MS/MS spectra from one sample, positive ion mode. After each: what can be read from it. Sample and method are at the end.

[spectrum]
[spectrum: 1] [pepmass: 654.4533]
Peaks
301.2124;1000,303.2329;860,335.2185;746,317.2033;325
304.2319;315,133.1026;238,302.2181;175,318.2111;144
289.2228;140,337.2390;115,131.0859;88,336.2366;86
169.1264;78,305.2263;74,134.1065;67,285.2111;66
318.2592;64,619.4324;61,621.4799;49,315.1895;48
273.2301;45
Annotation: Ion formula probably C36H64NO9+. This ion alone may not settle the call. Observed at 22.2 min.

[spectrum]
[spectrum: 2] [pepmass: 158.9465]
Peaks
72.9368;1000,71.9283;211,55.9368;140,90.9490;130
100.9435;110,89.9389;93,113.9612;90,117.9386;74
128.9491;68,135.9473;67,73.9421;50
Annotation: Likely inorganic or metal-containing ion. Observed at 27.7 min.

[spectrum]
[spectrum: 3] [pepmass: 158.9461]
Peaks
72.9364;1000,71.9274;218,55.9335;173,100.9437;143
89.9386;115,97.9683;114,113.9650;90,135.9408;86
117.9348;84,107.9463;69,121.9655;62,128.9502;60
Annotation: Likely inorganic or metal-containing ion. Observed at 27.8 min.

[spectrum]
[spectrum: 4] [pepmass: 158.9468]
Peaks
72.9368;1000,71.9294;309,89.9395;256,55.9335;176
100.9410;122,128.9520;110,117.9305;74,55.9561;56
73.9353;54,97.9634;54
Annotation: Likely inorganic or metal-containing ion. Observed at 27.8 min.

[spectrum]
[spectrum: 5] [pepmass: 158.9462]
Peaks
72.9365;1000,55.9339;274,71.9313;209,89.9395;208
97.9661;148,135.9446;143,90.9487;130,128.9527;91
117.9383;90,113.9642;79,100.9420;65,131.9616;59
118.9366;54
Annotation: Likely inorganic or metal-containing ion. Observed at 27.8 min.

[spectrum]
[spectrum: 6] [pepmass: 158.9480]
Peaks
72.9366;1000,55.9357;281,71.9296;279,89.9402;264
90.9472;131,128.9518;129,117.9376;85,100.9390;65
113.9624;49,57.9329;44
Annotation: Likely inorganic or metal-containing ion. Observed at 27.8 min.

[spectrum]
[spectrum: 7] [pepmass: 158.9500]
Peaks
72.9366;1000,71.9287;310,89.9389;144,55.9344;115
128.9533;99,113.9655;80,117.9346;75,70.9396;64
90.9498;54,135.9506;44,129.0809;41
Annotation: Likely inorganic or metal-containing ion. Observed at 27.9 min.

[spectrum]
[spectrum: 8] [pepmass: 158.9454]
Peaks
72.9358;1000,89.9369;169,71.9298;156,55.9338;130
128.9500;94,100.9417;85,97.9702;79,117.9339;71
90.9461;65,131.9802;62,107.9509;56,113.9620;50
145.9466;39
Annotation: Likely inorganic or metal-containing ion. Observed at 27.9 min.

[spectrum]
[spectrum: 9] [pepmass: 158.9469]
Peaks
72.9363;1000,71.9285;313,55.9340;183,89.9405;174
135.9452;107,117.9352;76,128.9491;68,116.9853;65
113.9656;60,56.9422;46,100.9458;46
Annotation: Likely inorganic or metal-containing ion. Observed at 27.9 min.

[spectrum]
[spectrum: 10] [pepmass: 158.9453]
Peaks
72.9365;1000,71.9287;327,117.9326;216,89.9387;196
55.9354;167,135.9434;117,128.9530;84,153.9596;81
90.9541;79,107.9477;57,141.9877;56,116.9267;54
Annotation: Likely inorganic or metal-containing ion. Observed at 27.9 min.

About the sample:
Sample origin: Eremophila macmillaniana
Instrument: micrOTOF-Q II
Run details: phylogenetic clade: h11; material: leaf extract; setting: eremean
Title: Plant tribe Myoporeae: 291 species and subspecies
